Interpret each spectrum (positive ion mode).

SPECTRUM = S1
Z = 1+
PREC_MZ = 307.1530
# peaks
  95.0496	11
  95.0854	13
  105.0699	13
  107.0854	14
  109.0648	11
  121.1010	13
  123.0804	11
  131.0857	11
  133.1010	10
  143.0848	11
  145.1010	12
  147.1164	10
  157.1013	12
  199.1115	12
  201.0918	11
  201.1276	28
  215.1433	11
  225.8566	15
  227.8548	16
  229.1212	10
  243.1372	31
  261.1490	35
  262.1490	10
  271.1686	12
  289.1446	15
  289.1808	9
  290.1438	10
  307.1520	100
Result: C17H23O5+; most likely C17H22O5 as [M+H]+. No structure assigned. Observed at 6.2 min.
Possible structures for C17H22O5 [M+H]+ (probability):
- Tenulin, CC1CC2OC(=O)C3(C)C2C(OC3(C)O)C2(C)C(=O)C=CC12 (39%)
- CC1CCC23C4C(=O)OC2(C1)OC1OC(=O)C4C1(C)C3(C)C (4%)
- CC12C(=O)OC3CC4C(=O)CCCC4C4(CCC1(O)OC4)C32 (3%)
- something else (54%)
Assigned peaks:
- 95.0496 = C6H7O+
- 95.0854 = C7H11+
- 105.0699 = C8H9+
- 107.0854 = C8H11+
- 109.0648 = C7H9O+
- 121.1010 = C9H13+
- 123.0804 = C8H11O+
- 131.0857 = C10H11+
- 133.1010 = C10H13+
- 143.0848 = C11H11+
- 145.1010 = C11H13+
- 147.1164 = C11H15+
- 157.1013 = C12H13+
- 199.1115 = C14H15O+
- 201.0918 = C13H13O2+
- 201.1276 = C14H17O+
- 215.1433 = C15H19O+
- 229.1212 = C15H17O2+
- 243.1372 = C16H19O2+
- 261.1490 = C16H21O3+
- 289.1446 = C17H21O4+
- 307.1520 = C17H23O5+ (precursor)

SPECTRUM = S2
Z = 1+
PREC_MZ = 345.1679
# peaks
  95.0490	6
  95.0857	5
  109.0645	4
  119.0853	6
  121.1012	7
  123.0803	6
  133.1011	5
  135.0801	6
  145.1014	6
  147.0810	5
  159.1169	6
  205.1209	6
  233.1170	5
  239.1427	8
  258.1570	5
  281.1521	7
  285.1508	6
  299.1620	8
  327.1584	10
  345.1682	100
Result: Ion formula probably C20H25O5+. Observed at 6.2 min.
Assigned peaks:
- 95.0490 = C6H7O+
- 95.0857 = C7H11+
- 109.0645 = C7H9O+
- 119.0853 = C9H11+
- 121.1012 = C9H13+
- 123.0803 = C8H11O+
- 133.1011 = C10H13+
- 135.0801 = C9H11O+
- 145.1014 = C11H13+
- 147.0810 = C10H11O+
- 159.1169 = C12H15+
- 233.1170 = C14H17O3+
- 239.1427 = C17H19O+
- 281.1521 = C19H21O2+
- 327.1584 = C20H23O4+
- 345.1682 = C20H25O5+ (precursor)

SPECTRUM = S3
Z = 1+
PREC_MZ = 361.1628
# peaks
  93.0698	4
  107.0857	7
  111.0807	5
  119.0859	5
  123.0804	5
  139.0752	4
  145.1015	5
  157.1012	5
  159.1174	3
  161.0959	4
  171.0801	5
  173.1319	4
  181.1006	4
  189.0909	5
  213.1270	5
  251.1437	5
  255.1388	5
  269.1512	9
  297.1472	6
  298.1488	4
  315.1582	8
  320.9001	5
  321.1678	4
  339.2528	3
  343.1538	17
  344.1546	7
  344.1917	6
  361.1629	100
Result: C20H25O6+; most likely C20H24O6 as [M+H]+. No structure assigned. Observed at 6.2 min.
Assigned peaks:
- 93.0698 = C7H9+
- 107.0857 = C8H11+
- 111.0807 = C7H11O+
- 119.0859 = C9H11+
- 123.0804 = C8H11O+
- 139.0752 = C8H11O2+
- 145.1015 = C11H13+
- 157.1012 = C12H13+
- 159.1174 = C12H15+
- 161.0959 = C11H13O+
- 171.0801 = C12H11O+
- 173.1319 = C13H17+
- 181.1006 = C14H13+
- 189.0909 = C12H13O2+
- 213.1270 = C15H17O+
- 251.1437 = C18H19O+
- 255.1388 = C17H19O2+
- 297.1472 = C19H21O3+
- 315.1582 = C19H23O4+
- 343.1538 = C20H23O5+
- 361.1629 = C20H25O6+ (precursor)

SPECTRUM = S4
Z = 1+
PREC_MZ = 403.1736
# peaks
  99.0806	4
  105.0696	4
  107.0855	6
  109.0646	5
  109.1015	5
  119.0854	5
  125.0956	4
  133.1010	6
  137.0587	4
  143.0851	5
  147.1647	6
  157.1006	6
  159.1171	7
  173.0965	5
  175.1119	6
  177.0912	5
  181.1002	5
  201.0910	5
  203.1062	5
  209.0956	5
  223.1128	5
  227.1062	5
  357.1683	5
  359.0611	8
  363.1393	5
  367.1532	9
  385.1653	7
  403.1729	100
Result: Ion formula probably C20H28NaO7+. A better scan would help confirm this. Observed at 6.2 min.
Assigned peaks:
- 99.0806 = C6H11O+
- 105.0696 = C8H9+
- 107.0855 = C8H11+
- 109.0646 = C7H9O+
- 109.1015 = C8H13+
- 119.0854 = C9H11+
- 125.0956 = C8H13O+
- 133.1010 = C10H13+
- 137.0587 = C8H9O2+
- 143.0851 = C11H11+
- 157.1006 = C12H13+
- 159.1171 = C12H15+
- 173.0965 = C12H13O+
- 175.1119 = C12H15O+
- 177.0912 = C11H13O2+
- 181.1002 = C14H13+
- 201.0910 = C13H13O2+
- 203.1062 = C13H15O2+
- 209.0956 = C15H13O+
- 227.1062 = C15H15O2+
- 357.1683 = C19H26NaO5+
- 363.1393 = C17H24NaO7+
- 403.1729 = C20H28NaO7+ (precursor)

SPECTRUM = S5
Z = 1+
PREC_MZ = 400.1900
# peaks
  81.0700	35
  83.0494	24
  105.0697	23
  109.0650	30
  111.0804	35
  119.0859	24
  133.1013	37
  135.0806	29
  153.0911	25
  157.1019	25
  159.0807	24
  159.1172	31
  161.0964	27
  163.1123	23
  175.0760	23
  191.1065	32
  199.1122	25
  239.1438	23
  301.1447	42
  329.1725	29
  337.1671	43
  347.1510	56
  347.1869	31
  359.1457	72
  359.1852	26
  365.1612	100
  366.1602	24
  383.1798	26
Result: By mass alone: 163.1123 C11H15O+, 159.1172 C12H15+, 157.1019 C12H13+, 133.1013 C10H13+, 119.0859 C9H11+, 105.0697 C8H9+, 81.0700 C6H9+. Observed at 6.3 min.

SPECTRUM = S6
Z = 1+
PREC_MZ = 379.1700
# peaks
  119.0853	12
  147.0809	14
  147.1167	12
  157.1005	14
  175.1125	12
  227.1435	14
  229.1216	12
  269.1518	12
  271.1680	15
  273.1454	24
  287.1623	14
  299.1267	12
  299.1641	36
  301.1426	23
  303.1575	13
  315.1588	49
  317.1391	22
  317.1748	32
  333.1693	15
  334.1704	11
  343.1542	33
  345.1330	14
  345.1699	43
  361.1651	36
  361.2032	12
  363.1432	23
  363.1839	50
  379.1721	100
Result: Probably not a sample metabolite as such: calcium adduct ion, CaC15H33NO5S+. Observed at 6.3 min.

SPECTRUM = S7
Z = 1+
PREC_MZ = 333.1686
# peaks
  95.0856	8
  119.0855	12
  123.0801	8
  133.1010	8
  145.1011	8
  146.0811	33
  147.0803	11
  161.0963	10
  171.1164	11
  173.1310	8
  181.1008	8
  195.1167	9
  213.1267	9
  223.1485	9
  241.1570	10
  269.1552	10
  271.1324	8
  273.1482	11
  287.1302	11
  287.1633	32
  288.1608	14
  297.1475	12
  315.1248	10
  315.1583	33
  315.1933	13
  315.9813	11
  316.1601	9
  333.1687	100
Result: C19H25O5+; most likely C19H24O5 as [M+H]+. No structure assigned. Observed at 6.3 min.
Assigned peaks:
- 95.0856 = C7H11+
- 119.0855 = C9H11+
- 123.0801 = C8H11O+
- 133.1010 = C10H13+
- 145.1011 = C11H13+
- 147.0803 = C10H11O+
- 161.0963 = C11H13O+
- 171.1164 = C13H15+
- 181.1008 = C14H13+
- 195.1167 = C15H15+
- 213.1267 = C15H17O+
- 223.1485 = C17H19+
- 269.1552 = C18H21O2+
- 271.1324 = C17H19O3+
- 273.1482 = C17H21O3+
- 287.1633 = C18H23O3+
- 297.1475 = C19H21O3+
- 315.1583 = C19H23O4+
- 333.1687 = C19H25O5+ (precursor)

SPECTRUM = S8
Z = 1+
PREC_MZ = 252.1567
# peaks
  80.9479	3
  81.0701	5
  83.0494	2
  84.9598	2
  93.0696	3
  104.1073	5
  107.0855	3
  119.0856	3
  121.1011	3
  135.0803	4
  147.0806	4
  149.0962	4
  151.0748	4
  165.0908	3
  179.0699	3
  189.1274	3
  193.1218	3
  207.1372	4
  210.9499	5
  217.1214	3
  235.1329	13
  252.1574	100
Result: Ion formula C12H23NNaO3+; adduct and structure open. Another ion of the same compound would help confirm this. Observed at 6.3 min.
Assigned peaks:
- 81.0701 = C6H9+
- 83.0494 = C5H7O+
- 93.0696 = C7H9+
- 104.1073 = C5H14NO+
- 107.0855 = C8H11+
- 119.0856 = C9H11+
- 121.1011 = C9H13+
- 135.0803 = C9H11O+
- 147.0806 = C10H11O+
- 149.0962 = C10H13O+
- 151.0748 = C9H11O2+
- 165.0908 = C10H13O2+
- 193.1218 = C12H17O2+
- 252.1574 = C12H23NNaO3+ (precursor)

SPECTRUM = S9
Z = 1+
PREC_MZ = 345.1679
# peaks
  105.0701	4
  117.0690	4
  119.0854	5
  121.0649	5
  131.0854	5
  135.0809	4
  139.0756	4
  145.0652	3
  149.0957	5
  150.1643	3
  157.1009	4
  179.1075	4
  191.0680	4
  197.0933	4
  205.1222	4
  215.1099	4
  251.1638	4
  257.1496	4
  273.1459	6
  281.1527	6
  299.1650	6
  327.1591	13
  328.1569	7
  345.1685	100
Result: Ion formula probably C20H25O5+. Observed at 6.3 min.
Possible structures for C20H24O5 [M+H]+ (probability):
- Laxiflorin B, C=C1C(=O)C23CC1CCC2C1(COC3=O)C(=O)C=CC(C)(C)C1CO (5%)
- macrocalyxoformin B, C=C1C(=O)C23CC1CCC2C12COC4OCC(C)(CCC1OC3=O)C42 (5%)
- something else (90%)
Assigned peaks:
- 105.0701 = C8H9+
- 117.0690 = C9H9+
- 119.0854 = C9H11+
- 121.0649 = C8H9O+
- 131.0854 = C10H11+
- 135.0809 = C9H11O+
- 139.0756 = C8H11O2+
- 145.0652 = C10H9O+
- 149.0957 = C10H13O+
- 157.1009 = C12H13+
- 179.1075 = C11H15O2+
- 205.1222 = C13H17O2+
- 281.1527 = C19H21O2+
- 299.1650 = C19H23O3+
- 327.1591 = C20H23O4+
- 345.1685 = C20H25O5+ (precursor)

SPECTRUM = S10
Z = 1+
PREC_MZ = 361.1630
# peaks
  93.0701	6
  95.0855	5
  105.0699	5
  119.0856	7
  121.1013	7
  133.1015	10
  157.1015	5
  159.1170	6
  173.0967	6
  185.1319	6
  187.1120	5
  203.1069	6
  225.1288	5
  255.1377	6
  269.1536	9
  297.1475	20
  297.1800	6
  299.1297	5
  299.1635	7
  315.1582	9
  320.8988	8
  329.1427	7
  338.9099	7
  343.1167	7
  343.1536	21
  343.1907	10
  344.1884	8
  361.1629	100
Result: C20H25O6+; most likely C20H24O6 as [M+H]+. No structure assigned. Observed at 6.4 min.
Assigned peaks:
- 93.0701 = C7H9+
- 95.0855 = C7H11+
- 105.0699 = C8H9+
- 119.0856 = C9H11+
- 121.1013 = C9H13+
- 133.1015 = C10H13+
- 157.1015 = C12H13+
- 159.1170 = C12H15+
- 173.0967 = C12H13O+
- 185.1319 = C14H17+
- 187.1120 = C13H15O+
- 203.1069 = C13H15O2+
- 225.1288 = C16H17O+
- 255.1377 = C17H19O2+
- 269.1536 = C18H21O2+
- 297.1475 = C19H21O3+
- 299.1297 = C18H19O4+
- 299.1635 = C19H23O3+
- 315.1582 = C19H23O4+
- 343.1536 = C20H23O5+
- 361.1629 = C20H25O6+ (precursor)

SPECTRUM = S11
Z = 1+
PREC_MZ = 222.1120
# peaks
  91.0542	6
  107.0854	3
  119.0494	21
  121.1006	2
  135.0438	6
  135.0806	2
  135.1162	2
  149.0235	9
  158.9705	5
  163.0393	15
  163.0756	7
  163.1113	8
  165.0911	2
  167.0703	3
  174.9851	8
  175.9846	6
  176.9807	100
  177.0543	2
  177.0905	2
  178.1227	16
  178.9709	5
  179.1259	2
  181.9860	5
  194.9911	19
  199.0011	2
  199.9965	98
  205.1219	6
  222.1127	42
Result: Ion formula probably C12H16NO3+. A better scan would help confirm this. Some main peaks are unassigned, so the spectrum may be mixed. Observed at 6.4 min.

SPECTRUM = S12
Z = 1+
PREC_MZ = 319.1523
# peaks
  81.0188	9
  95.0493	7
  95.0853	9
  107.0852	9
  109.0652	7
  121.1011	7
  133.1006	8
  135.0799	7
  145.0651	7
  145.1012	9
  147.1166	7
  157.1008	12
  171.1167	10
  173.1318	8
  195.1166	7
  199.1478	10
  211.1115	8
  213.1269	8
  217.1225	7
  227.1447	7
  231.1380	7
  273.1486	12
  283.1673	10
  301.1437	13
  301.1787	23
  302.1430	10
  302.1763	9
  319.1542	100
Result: C18H23O5+; most likely C18H22O5 as [M+H]+. No structure assigned. A better scan would help confirm this. Observed at 6.5 min.
Possible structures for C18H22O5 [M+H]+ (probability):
- 3-hydroxy-5,17-dioxo-4,5-secoestra-2,10-diene-3-oic acid, CC12CCC3C(=CC=C(O)C(=O)O)C(=O)CCC3C1CCC2=O (7%)
- Laurycolactone A, CC1=CC(=O)C2(C)C1CC(=O)C1(C)C3C(=O)OC(C3C)C(O)C21 (6%)
- something else (87%)
Assigned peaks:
- 81.0188 = CH5O4+
- 95.0493 = C6H7O+
- 95.0853 = C7H11+
- 107.0852 = C8H11+
- 109.0652 = C7H9O+
- 121.1011 = C9H13+
- 133.1006 = C10H13+
- 135.0799 = C9H11O+
- 145.0651 = C10H9O+
- 145.1012 = C11H13+
- 147.1166 = C11H15+
- 157.1008 = C12H13+
- 171.1167 = C13H15+
- 173.1318 = C13H17+
- 195.1166 = C15H15+
- 199.1478 = C15H19+
- 211.1115 = C15H15O+
- 213.1269 = C15H17O+
- 217.1225 = C14H17O2+
- 231.1380 = C15H19O2+
- 273.1486 = C17H21O3+
- 301.1437 = C18H21O4+
- 319.1542 = C18H23O5+ (precursor)

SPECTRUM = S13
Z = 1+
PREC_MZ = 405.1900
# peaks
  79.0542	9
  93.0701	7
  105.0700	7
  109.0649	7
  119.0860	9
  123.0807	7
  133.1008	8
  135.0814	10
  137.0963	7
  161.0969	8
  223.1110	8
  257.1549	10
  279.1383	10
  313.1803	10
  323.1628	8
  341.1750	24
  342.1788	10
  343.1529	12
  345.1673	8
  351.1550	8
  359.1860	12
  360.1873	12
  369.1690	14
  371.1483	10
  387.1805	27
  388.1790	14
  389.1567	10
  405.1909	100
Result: C22H29O7+; most likely C22H28O7 as [M+H]+. No structure assigned. Observed at 6.5 min.
Assigned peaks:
- 79.0542 = C6H7+
- 93.0701 = C7H9+
- 105.0700 = C8H9+
- 109.0649 = C7H9O+
- 119.0860 = C9H11+
- 123.0807 = C8H11O+
- 133.1008 = C10H13+
- 135.0814 = C9H11O+
- 137.0963 = C9H13O+
- 161.0969 = C11H13O+
- 223.1110 = C16H15O+
- 257.1549 = C17H21O2+
- 279.1383 = C19H19O2+
- 313.1803 = C20H25O3+
- 323.1628 = C21H23O3+
- 341.1750 = C21H25O4+
- 343.1529 = C20H23O5+
- 359.1860 = C21H27O5+
- 369.1690 = C22H25O5+
- 371.1483 = C21H23O6+
- 387.1805 = C22H27O6+
- 405.1909 = C22H29O7+ (precursor)

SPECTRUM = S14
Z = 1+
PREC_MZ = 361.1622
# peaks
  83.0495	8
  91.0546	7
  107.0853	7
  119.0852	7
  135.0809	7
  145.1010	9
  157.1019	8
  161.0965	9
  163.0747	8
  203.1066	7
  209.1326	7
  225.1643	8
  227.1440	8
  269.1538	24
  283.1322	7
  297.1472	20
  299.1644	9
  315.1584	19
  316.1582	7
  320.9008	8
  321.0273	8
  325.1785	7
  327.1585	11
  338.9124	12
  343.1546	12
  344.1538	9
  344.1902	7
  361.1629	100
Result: Ion formula probably C20H25O6+. Observed at 6.5 min.
Assigned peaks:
- 83.0495 = C5H7O+
- 91.0546 = C7H7+
- 107.0853 = C8H11+
- 119.0852 = C9H11+
- 135.0809 = C9H11O+
- 145.1010 = C11H13+
- 157.1019 = C12H13+
- 161.0965 = C11H13O+
- 163.0747 = C10H11O2+
- 203.1066 = C13H15O2+
- 209.1326 = C16H17+
- 225.1643 = C17H21+
- 227.1440 = C16H19O+
- 269.1538 = C18H21O2+
- 283.1322 = C18H19O3+
- 297.1472 = C19H21O3+
- 299.1644 = C19H23O3+
- 315.1584 = C19H23O4+
- 343.1546 = C20H23O5+
- 361.1629 = C20H25O6+ (precursor)

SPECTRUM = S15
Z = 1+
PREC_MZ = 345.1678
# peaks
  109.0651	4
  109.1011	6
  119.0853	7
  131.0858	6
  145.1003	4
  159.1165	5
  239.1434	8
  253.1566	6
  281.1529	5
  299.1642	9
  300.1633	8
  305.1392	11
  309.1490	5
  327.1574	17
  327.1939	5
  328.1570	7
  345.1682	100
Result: Ion formula C20H25O5+; adduct and structure open. Class: Prenol lipids. Observed at 6.5 min.
Possible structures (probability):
- Enmein, C=C1C(=O)C23CC1CCC2C12COC(O)C1C(C)(C)C(O)CC2OC3=O as [M+H-H2O]+ (30%)
- CC1CC2(C)C(CC3OC34C(C)C3(C)OC3C3OC324)C2=C1C(=O)OC2 as [M+H]+ (6%)
- something else (64%)
Assigned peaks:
- 109.0651 = C7H9O+
- 109.1011 = C8H13+
- 119.0853 = C9H11+
- 131.0858 = C10H11+
- 145.1003 = C11H13+
- 159.1165 = C12H15+
- 239.1434 = C17H19O+
- 281.1529 = C19H21O2+
- 299.1642 = C19H23O3+
- 305.1392 = C17H21O5+
- 309.1490 = C20H21O3+
- 327.1574 = C20H23O4+
- 345.1682 = C20H25O5+ (precursor)

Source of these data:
Source given for the study: environmental samples
MS platform: Q Exactive
Preparation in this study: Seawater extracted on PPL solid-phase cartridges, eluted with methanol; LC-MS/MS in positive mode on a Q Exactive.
Method: positive mode
Extract: PPL solid-phase extraction
Material: seawater dissolved organic matter
Study: Marine DOM Hawaii K-Bay Survey
Tags: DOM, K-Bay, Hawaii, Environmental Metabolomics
